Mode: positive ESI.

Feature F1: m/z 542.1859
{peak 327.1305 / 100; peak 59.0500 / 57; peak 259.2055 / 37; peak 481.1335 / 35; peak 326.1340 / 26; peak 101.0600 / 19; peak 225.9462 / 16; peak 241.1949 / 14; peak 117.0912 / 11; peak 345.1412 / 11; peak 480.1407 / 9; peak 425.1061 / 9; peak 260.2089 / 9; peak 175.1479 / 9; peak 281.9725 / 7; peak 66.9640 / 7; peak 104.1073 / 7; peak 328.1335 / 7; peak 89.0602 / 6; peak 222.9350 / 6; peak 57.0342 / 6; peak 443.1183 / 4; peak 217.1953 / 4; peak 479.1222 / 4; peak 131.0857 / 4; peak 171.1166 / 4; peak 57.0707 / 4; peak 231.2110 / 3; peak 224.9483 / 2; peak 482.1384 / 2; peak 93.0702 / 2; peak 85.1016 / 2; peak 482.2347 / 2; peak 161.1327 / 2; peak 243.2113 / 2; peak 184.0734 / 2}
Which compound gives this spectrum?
By mass alone: 117.0912 C6H13O2+, 104.1073 C5H14NO+, 101.0600 C5H9O2+, 89.0602 C4H9O2+, 57.0342 C3H5O+. Formula: undetermined. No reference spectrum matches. Retention 1168 s.

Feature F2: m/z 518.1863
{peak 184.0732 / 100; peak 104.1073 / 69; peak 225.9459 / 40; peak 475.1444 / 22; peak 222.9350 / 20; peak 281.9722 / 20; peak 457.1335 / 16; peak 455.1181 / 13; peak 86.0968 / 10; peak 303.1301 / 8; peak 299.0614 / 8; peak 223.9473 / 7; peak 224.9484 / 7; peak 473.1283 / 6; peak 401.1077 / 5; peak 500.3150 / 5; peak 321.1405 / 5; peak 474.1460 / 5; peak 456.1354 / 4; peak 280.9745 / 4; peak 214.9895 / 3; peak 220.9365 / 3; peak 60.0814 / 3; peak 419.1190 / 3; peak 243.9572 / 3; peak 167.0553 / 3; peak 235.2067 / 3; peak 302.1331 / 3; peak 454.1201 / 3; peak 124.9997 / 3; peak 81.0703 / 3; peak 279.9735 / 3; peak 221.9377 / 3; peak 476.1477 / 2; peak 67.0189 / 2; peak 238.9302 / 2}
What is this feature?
By mass alone: 104.1073 C5H14NO+, 86.0968 C5H12N+. Formula: undetermined. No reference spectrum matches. Retention 1168 s.

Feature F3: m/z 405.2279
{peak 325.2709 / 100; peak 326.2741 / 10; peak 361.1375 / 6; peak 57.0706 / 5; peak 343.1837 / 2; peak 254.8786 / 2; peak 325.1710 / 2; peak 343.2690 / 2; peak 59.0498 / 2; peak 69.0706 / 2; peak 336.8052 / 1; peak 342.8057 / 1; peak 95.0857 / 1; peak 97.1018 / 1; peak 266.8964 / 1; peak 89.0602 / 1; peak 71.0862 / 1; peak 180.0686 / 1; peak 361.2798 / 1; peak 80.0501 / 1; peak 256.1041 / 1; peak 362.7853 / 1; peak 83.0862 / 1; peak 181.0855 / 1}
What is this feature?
Ion C18H38NaO6S+, likely [M+Na]+ of C18H38O6S; structure open. Retention 1168 s.

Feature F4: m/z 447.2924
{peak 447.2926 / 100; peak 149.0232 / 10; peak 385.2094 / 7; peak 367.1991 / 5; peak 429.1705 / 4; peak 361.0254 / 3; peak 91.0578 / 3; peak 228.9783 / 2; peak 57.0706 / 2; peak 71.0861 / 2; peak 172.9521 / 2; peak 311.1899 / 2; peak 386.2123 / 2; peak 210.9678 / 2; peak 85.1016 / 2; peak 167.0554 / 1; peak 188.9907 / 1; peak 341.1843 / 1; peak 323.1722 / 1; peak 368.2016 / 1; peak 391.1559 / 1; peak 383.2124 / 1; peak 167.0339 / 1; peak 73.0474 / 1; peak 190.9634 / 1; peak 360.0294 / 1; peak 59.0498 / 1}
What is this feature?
The ion is C21H44NaO8+. This ion alone may not settle the call. Retention 1170 s.

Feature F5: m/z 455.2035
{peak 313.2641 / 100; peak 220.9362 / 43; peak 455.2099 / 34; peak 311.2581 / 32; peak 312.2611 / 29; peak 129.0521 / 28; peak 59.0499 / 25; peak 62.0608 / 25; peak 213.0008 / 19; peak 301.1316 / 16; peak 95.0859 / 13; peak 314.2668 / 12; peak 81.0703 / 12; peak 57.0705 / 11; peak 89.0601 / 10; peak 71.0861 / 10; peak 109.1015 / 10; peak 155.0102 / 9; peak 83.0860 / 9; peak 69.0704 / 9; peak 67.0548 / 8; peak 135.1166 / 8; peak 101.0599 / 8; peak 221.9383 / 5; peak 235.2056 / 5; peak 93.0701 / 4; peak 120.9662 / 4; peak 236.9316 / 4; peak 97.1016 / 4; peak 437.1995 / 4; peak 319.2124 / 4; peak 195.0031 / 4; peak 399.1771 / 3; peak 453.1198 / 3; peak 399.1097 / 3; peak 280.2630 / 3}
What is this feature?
By mass alone: 109.1015 C8H13+, 101.0599 C5H9O2+, 95.0859 C7H11+, 89.0601 C4H9O2+, 83.0860 C6H11+, 81.0703 C6H9+, 71.0861 C5H11+, 69.0704 C5H9+, 67.0548 C5H7+, 57.0705 C4H9+. Formula: undetermined. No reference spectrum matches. Retention 1171 s.

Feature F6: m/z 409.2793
{peak 101.0600 / 100 C5H9O2+; peak 59.0499 / 17 C3H7O+; peak 363.1854 / 11; peak 364.1840 / 10; peak 66.9885 / 6; peak 57.0707 / 5 C4H9+; peak 66.9847 / 3; peak 69.0705 / 3; peak 81.0705 / 2; peak 362.1821 / 2; peak 213.0095 / 2; peak 83.0860 / 2; peak 71.0860 / 2; peak 186.9940 / 2; peak 89.0602 / 2; peak 107.0858 / 2; peak 80.0500 / 2; peak 340.7960 / 2; peak 123.1166 / 2; peak 226.9118 / 2; peak 117.0912 / 2; peak 97.1016 / 2; peak 300.8709 / 2; peak 102.0632 / 2; peak 95.0859 / 1; peak 93.0700 / 1; peak 99.0442 / 1; peak 243.0240 / 1; peak 184.9774 / 1; peak 382.9674 / 1; peak 73.0653 / 1; peak 256.0600 / 1; peak 151.0894 / 1; peak 226.1261 / 1; peak 76.0643 / 1}
What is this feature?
Ion C20H41O8+, likely [M+H]+ of C20H40O8; structure open. Retention 1172 s.

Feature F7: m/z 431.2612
{peak 431.2623 / 100 C20H40NaO8+ (precursor); peak 98.9845 / 17; peak 213.0005 / 9; peak 311.2583 / 8 C19H35O3+; peak 89.0600 / 3 C4H9O2+; peak 91.0577 / 3; peak 120.9662 / 2; peak 375.1781 / 2; peak 208.9524 / 2; peak 361.0263 / 1; peak 371.2402 / 1 C18H36NaO6+ loss of C2H4O2; peak 413.2039 / 1; peak 195.0045 / 1; peak 57.0706 / 1 C4H9+; peak 231.0105 / 1; peak 59.0499 / 1 C3H7O+; peak 95.0859 / 1 C7H11+; peak 393.1845 / 1; peak 75.0002 / 1; peak 210.9501 / 1; peak 133.0861 / 1; peak 351.2538 / 1; peak 174.9856 / 1; peak 257.0559 / 1; peak 285.2590 / 1; peak 81.0705 / 1; peak 139.0157 / 1; peak 214.0030 / 1}
What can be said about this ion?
Ion C20H40NaO8+, likely [M+Na]+ of C20H40O8; structure open. This ion alone may not settle the call. Retention 1173 s.

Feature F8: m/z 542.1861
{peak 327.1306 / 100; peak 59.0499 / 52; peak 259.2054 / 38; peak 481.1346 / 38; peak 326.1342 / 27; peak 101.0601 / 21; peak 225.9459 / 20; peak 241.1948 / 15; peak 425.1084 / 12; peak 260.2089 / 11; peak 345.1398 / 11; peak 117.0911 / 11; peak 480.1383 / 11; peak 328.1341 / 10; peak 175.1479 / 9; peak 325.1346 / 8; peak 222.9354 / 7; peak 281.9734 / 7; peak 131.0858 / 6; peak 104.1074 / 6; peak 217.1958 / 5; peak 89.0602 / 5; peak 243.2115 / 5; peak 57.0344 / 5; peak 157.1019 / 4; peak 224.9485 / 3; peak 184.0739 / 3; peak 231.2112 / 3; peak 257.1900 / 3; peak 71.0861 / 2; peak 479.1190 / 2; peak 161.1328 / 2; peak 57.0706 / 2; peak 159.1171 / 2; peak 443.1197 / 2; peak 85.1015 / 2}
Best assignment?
By mass alone: 131.0858 C10H11+, 117.0911 C6H13O2+, 104.1074 C5H14NO+, 101.0601 C5H9O2+, 89.0602 C4H9O2+. Formula: undetermined. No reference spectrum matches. Retention 1174 s.

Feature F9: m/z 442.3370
{peak 59.0499 / 100 C3H7O+; peak 117.0912 / 36 C6H13O2+; peak 89.0603 / 11 C4H9O2+ (*COC(C)CO); peak 175.1335 / 8 C9H19O3+; peak 139.0154 / 7; peak 57.0343 / 6 C3H5O+; peak 71.0859 / 6 C5H11+; peak 115.0758 / 4; peak 362.0449 / 4; peak 98.9847 / 3; peak 57.0707 / 3; peak 81.0705 / 3; peak 133.0864 / 3; peak 376.1525 / 3; peak 260.9121 / 2; peak 69.0705 / 2; peak 60.0534 / 2; peak 87.0447 / 2; peak 101.0971 / 2; peak 339.1884 / 2; peak 343.1737 / 2; peak 114.0916 / 2; peak 433.1955 / 2; peak 121.0644 / 2; peak 85.1017 / 1; peak 64.9759 / 1}
Best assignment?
[M+NH4]+ of C21H44O8, probably PPG (7), CC(O)COC(C)COC(C)COC(C)COC(C)COC(C)COC(C)CO. Likely class: Organooxygen compounds. Retention 1174 s.
Ranked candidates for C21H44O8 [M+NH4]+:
- PPG (7), CC(O)COC(C)COC(C)COC(C)COC(C)COC(C)COC(C)CO, p=0.82
- CC(O)COCC(C)OCC(C)OCC(C)OCC(C)OCC(C)OCC(C)O, p=0.03
- not listed, p=0.15

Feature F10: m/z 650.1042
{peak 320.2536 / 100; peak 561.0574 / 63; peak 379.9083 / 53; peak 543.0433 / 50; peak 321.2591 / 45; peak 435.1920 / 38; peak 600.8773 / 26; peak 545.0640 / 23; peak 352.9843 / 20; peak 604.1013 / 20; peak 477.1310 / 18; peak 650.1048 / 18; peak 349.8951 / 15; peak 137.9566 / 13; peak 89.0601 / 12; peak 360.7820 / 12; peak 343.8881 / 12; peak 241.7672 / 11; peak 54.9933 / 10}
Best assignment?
Precursor loses CH2O2 to 604.1013. By mass alone: 89.0601 C4H9O2+. Formula: undetermined. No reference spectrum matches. Retention 1178 s.

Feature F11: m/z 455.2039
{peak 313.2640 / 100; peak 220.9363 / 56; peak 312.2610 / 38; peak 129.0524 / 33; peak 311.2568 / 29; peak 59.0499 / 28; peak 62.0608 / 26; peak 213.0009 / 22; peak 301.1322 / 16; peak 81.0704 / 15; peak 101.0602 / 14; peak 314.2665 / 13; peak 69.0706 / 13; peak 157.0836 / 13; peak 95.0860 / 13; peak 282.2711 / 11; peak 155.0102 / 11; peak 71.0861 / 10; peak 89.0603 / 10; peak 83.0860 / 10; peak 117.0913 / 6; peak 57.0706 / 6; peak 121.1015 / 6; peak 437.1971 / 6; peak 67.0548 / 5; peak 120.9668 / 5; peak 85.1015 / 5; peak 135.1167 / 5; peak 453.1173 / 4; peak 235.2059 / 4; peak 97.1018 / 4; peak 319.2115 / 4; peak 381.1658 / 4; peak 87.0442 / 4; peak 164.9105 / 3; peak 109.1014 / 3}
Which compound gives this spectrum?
By mass alone: 121.1015 C9H13+, 117.0913 C6H13O2+, 101.0602 C5H9O2+, 95.0860 C7H11+, 89.0603 C4H9O2+, 85.1015 C6H13+, 83.0860 C6H11+, 81.0704 C6H9+, 71.0861 C5H11+, 69.0706 C5H9+, 67.0548 C5H7+. Formula: undetermined. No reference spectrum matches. Retention 1179 s.

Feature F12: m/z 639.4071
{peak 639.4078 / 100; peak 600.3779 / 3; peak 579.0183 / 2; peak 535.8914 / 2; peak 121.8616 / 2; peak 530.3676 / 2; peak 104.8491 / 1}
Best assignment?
The ion is C33H60NaO10+. This ion alone may not settle the call. Retention 1179 s.

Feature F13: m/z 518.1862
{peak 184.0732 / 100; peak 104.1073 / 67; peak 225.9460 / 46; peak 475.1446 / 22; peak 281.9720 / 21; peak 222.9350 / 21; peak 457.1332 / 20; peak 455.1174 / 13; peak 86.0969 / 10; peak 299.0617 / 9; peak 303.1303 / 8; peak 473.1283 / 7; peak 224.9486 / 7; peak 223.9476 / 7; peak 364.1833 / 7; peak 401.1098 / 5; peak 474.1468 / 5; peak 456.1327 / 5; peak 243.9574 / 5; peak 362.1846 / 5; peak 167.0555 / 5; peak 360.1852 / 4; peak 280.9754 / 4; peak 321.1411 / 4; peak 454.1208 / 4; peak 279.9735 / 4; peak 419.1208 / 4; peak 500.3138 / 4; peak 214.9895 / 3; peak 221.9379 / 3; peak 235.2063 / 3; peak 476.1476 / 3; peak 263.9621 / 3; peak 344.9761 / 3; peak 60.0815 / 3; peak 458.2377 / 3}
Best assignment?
By mass alone: 104.1073 C5H14NO+, 86.0969 C5H12N+. Formula: undetermined. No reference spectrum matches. Retention 1179 s.

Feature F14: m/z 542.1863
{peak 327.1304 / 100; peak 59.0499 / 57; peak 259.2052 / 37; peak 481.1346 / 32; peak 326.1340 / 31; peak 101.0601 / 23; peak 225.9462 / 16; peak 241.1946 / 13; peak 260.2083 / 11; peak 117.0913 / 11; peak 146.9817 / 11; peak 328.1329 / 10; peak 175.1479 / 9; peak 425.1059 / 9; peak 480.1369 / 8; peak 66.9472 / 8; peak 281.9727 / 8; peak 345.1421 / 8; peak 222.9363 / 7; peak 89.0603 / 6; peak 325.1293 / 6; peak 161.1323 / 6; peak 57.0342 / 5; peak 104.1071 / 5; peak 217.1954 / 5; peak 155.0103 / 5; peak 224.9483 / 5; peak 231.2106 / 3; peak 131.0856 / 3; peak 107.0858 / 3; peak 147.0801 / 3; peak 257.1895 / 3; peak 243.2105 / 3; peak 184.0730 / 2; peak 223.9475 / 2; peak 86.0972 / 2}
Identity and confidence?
By mass alone: 161.1323 C12H17+, 117.0913 C6H13O2+, 101.0601 C5H9O2+, 89.0603 C4H9O2+, 57.0342 C3H5O+. Formula: undetermined. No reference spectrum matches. Retention 1179 s.

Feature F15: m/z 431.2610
{peak 431.2621 / 100 C20H40NaO8+ (precursor); peak 98.9845 / 15; peak 213.0006 / 7; peak 311.2578 / 5 C19H35O3+; peak 195.0038 / 2; peak 89.0601 / 2 C4H9O2+; peak 413.2067 / 2; peak 59.0499 / 1 C3H7O+; peak 208.9530 / 1; peak 351.2522 / 1 C19H36NaO4+ loss of CH4O4; peak 69.0704 / 1 C5H9+; peak 120.9665 / 1; peak 133.0860 / 1 C6H13O3+; peak 81.0704 / 1 C6H9+; peak 361.0287 / 1; peak 375.1765 / 1; peak 231.0124 / 1; peak 57.0706 / 1 C4H9+; peak 91.0578 / 1; peak 116.9951 / 1; peak 172.9515 / 1; peak 424.5072 / 1}
What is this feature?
Ion C20H40NaO8+, likely [M+Na]+ of C20H40O8; structure open. This ion alone may not settle the call. Retention 1179 s.

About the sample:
Source: Bathymodiolus gladius
Instrument: Q Exactive
Preparation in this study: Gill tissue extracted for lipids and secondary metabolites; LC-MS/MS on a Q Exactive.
Run details: material: gill tissue
Project: Bathymodiolus comp
